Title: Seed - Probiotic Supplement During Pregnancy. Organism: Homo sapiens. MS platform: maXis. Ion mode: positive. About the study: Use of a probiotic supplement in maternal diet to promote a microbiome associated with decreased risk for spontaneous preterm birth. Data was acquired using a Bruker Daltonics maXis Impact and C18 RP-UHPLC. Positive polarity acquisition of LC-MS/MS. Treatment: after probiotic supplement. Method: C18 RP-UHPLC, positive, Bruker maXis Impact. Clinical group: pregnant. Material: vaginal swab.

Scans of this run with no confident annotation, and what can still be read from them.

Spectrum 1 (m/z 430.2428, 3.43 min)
above 33% of base peak: [216.122 [C10H18NO4+] / 159.064]
8-33%: [123.116 [C9H15+] / 217.124 / 115.037]
below 8%: [430.243 [C21H36NO8+ (precursor)] / 99.043 [C5H7O2+] / 102.090 [C5H12NO+] / 176.092 [C7H14NO4+] / 242.137 [C12H20NO4+] / 298.200]
Assignment: [M+H]+ of C21H35NO8, probably COC(=O)CCC(=O)OCCN1C(C)(C)CC(OC(=O)CCC(=O)OC)CC1(C)C. Likely class: Carboxylic acids and derivatives. Confidence 0.78.
Chance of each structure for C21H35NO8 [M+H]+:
78% COC(=O)CCC(=O)OCCN1C(C)(C)CC(OC(=O)CCC(=O)OC)CC1(C)C
22% not listed

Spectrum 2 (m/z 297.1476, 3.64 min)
above 33% of base peak: [237.090 [C16H13O2+ loss of C3H8O] / 211.074 [C14H11O2+ loss of C5H10O] / 219.079 [C16H11O+ loss of C3H10O2] / 223.073 [C15H11O2+ loss of C4H10O]]
8-33%: [233.094 [C17H13O+ loss of C2H8O2] / 261.126 [C19H17O+ loss of 2 H2O] / 238.094 / 279.137 [C19H19O2+ loss of H2O] / 183.078 / 191.084 [C15H11+] / 223.110 [C16H15O+ loss of C3H6O2] / 209.095 [C15H13O+ loss of C4H8O2] / 199.074 [C13H11O2+ loss of C6H10O] / 195.079 [C14H11O+] / 220.084 / 251.104 [C17H15O2+ loss of C2H6O] / 210.066 / 205.099 [C16H13+ loss of C3H8O3] / 221.094 [C16H13O+ loss of C3H8O2] / 250.097 / 165.068 / 212.078]
Assignment: Ion C19H21O3+, likely [M+H]+ of C19H20O3; structure open. Confidence 0.85.

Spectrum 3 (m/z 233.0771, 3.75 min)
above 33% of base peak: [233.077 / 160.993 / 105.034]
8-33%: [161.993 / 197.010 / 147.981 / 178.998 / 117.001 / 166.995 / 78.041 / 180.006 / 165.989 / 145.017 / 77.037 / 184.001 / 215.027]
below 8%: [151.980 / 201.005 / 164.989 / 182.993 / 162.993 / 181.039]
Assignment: Composition C11H14NaO4+; not identified further.

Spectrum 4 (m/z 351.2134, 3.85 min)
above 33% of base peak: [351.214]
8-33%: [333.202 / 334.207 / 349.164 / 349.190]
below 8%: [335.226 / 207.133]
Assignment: Best ion formula, uncertain: C18H32NaO5+. A better scan would help confirm this.

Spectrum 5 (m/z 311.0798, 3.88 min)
above 33% of base peak: [156.075 [C6H10N3O2+ (piece *Nc1cc(OC)nc(OC)n1)] / 156.010 / 108.043]
8-33%: [311.080 [C12H15N4O4S+ (precursor)] / 92.048 [C6H6N+ (piece *c1ccc(N)cc1)] / 245.102 [C12H13N4O2+ loss of H2O2S] / 154.060 [C6H8N3O2+ (piece *Nc1cc(OC)nc(OC)n1)] / 218.021 / 173.057 [C6H9N2O4+]]
below 8%: [155.067 / 157.078 / 230.078 / 141.052 / 127.049]
Assignment: [M+H]+ of C12H14N4O4S, probably Sulfadimethoxine, COc1cc(NS(=O)(=O)c2ccc(N)cc2)nc(OC)n1. Likely class: Benzene and substituted derivatives. Confidence 0.79.
Chance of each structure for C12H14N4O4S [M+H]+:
79% Sulfadimethoxine, COc1cc(NS(=O)(=O)c2ccc(N)cc2)nc(OC)n1
9% sulphamoprine, COc1cc(OC)nc(NS(=O)(=O)c2ccc(N)cc2)n1
5% Sulfadoxine, COc1ncnc(NS(=O)(=O)c2ccc(N)cc2)c1OC
7% not listed

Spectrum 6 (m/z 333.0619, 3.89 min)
above 33% of base peak: [333.062 [C12H14N4NaO4S+ (precursor)]]
below 8%: [177.049 [C9H9N2S+] / 155.038 / 149.057 / 199.071 / 160.989 / 178.999 [C4H4N4NaOS+] / 173.051 / 95.058 [C3H8N2Na+]]
Assignment: Likely Sulfadimethoxine, COc1cc(NS(=O)(=O)c2ccc(N)cc2)nc(OC)n1 or a close isomer (C12H14N4O4S, [M+Na]+). This ion alone may not settle the call. Confidence 0.70.

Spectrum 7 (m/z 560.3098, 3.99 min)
above 33% of base peak: [560.308 [C27H46NO11+ (precursor)]]
below 8%: [337.103 / 133.084 [C6H13O3+] / 557.799 / 177.111 [C8H17O4+] / 89.057 / 166.087 [C9H12NO2+] / 557.305 / 129.101 / 463.241 / 305.140 [C17H21O5+] / 389.223 / 558.306 / 144.076 / 557.255]
Assignment: Best ion formula, uncertain: C27H46NO11+. Likely class: Steroids and steroid derivatives. A better scan would help confirm this. Confidence 0.84.

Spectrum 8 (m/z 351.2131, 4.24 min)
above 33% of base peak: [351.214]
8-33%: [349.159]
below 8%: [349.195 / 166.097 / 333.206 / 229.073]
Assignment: Best ion formula, uncertain: C18H32NaO5+. A better scan would help confirm this.

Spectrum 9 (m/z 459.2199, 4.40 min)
above 33% of base peak: [459.219 [C20H36NaO10+ (precursor)]]
8-33%: [397.220 [C19H34NaO7+ loss of CH2O3] / 233.076]
below 8%: [399.196 [C18H32NaO8+ loss of C2H4O2] / 315.174 / 398.223 / 333.155 / 329.084 [C12H18NaO9+]]
Assignment: Ion C20H36NaO10+, likely [M+Na]+ of C20H36O10; structure open. Likely class: Saccharolipids. Confidence 0.82.
Chance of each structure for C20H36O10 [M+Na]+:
43% CCCCCC(CC)OC1OC(COC(=O)CC(C)(O)CC(=O)O)C(O)C(O)C1O
5% CCCCCCCCOC1OC(COC(=O)CC(C)(O)CC(=O)O)C(O)C(O)C1O (in silico)
52% not listed

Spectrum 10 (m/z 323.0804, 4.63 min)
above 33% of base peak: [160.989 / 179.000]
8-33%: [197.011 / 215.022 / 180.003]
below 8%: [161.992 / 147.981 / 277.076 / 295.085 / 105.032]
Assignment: Reads as metal adduct ion. Confidence 0.71.

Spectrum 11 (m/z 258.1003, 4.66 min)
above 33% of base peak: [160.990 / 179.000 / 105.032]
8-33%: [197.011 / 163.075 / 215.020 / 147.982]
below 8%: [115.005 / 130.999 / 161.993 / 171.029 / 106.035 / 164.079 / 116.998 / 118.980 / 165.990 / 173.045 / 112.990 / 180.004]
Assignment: Reads as metal adduct ion. Confidence 0.55.

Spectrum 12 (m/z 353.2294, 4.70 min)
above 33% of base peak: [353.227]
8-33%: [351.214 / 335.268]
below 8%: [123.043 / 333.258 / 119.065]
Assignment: Best ion formula, uncertain: C18H34NaO5+. A better scan would help confirm this.

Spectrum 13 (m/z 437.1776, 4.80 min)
above 33% of base peak: [235.133 / 435.162 / 175.111 / 377.157 [C18H26NaO7+ loss of C2H4O2] / 317.135]
8-33%: [435.268 / 437.171 / 133.101 [C10H13+] / 236.139 / 378.160 / 142.076 / 157.098 / 435.233 / 131.085 / 105.068]
below 8%: [147.077 [C8H12NaO+] / 133.063 [C7H10NaO+] / 119.083 / 318.139 / 129.070 [C10H9+] / 176.113 / 379.160]
Assignment: Ion C20H30NaO9+, likely [M+Na]+ of C20H30O9; structure open. Confidence 0.76.
Chance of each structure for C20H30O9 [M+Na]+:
7% C=C(CCOC(C)=O)CC1CC(OC(C)=O)C(OC(C)=O)C(CCOC(C)=O)O1
5% C=CC(CC(COC(C)=O)OC(C)=O)OC(C=C)CC(COC(C)=O)OC(C)=O
88% not listed

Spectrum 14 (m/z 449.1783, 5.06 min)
above 33% of base peak: [449.177 [C21H30NaO9+ (precursor)] / 154.096]
8-33%: [333.094 [C15H18NaO7+] / 391.297 / 95.059 / 112.086 / 136.085 / 432.322 / 408.322]
below 8%: [392.297 / 141.127 [C9H17O+] / 155.097 / 137.089 / 409.326 / 309.262 / 233.078 [C11H14NaO4+] / 121.097 / 135.115 / 355.256 / 433.324 / 447.312 / 373.291]
Assignment: Best ion formula, uncertain: C21H30NaO9+. A better scan would help confirm this. Confidence 0.72.

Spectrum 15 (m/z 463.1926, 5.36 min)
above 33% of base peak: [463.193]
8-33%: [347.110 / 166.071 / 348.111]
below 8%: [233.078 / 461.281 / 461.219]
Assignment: Best ion formula, uncertain: C22H32NaO9+. A better scan would help confirm this.

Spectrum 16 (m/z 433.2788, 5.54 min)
above 33% of base peak: [137.045 [C5H5N4O+]]
8-33%: [415.270 [C23H35N4O3+ loss of H2O]]
below 8%: [138.049 / 125.094 / 416.269 / 431.258]
Assignment: Best ion formula, uncertain: C23H37N4O4+. Confidence 0.61.

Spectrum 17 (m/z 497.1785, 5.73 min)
above 33% of base peak: [497.177 [C25H30NaO9+ (precursor)] / 277.068 [C12H14NaO6+]]
8-33%: [129.051 [C4H10NaO3+] / 233.079]
below 8%: [375.142 / 278.070 / 381.094 [C19H18NaO7+] / 376.147 / 234.084 / 279.068 / 317.113 [C19H18NaO3+] / 254.926 / 261.101 / 382.098 / 495.280]
Assignment: Ion C25H30NaO9+, likely [M+Na]+ of C25H30O9; structure open. Confidence 0.88.

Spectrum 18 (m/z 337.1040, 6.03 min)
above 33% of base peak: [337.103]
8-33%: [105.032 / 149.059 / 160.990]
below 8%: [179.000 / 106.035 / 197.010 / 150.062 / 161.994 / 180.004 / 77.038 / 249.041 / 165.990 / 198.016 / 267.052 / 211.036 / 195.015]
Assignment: [M+Na]+ of C18H18O5, probably Diethylene glycol dibenzoate, O=C(OCCOCCOC(=O)c1ccccc1)c1ccccc1. Likely class: Benzene and substituted derivatives. Confidence 0.85.
Chance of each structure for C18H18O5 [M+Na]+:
85% Diethylene glycol dibenzoate, O=C(OCCOCCOC(=O)c1ccccc1)c1ccccc1
15% not listed

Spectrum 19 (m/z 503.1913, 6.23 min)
above 33% of base peak: [149.058 [C9H9O2+]]
8-33%: [105.032 / 355.217 / 501.318 / 193.087 [C11H13O3+] / 373.228]
below 8%: [121.101 [C9H13+] / 106.035 / 337.127 / 501.276 / 150.066 / 121.064 [C8H9O+]]
Assignment: Best ion formula, uncertain: C26H31O10+. A better scan would help confirm this. Confidence 0.71.
Chance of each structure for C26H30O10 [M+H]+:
10% O=C(CCC(=O)OCCOCCOC(=O)c1ccccc1)OCCOCCOC(=O)c1ccccc1 (in silico)
90% not listed

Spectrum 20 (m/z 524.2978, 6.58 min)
above 33% of base peak: [184.072 [C5H15NO4P+] / 339.288 [C21H39O3+]]
8-33%: [340.292 / 155.009 [C3H8O5P+] / 352.285 [C21H38NO3+]]
below 8%: [185.075 / 173.021 [C3H10O6P+] / 124.999 [C2H6O4P+] / 98.983 [H4O4P+] / 265.251 [C18H33O+] / 88.036]
Assignment: A weak lead: LPS 18:1, C24H46NO9P, [M+H]+. Confidence 0.62.

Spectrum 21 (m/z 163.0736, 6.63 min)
above 33% of base peak: [105.032 [C7H5O+ loss of C3H6O]]
8-33%: [77.037 [C6H5+ loss of C4H6O2] / 106.035]
below 8%: [81.030 / 84.960]
Assignment: Best ion formula, uncertain: C10H11O2+. A better scan would help confirm this. Confidence 0.68.
Chance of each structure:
22% Benzoylacetone, CC(=O)CC(=O)c1ccccc1 as [M+H]+
3% 2-hydroxypropyl benzoate, CC(O)COC(=O)c1ccccc1 as [M+H-H2O]+
75% not listed

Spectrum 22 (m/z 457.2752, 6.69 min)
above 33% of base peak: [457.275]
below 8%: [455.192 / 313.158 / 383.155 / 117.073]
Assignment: Best ion formula, uncertain: C22H42NaO8+. A better scan would help confirm this.
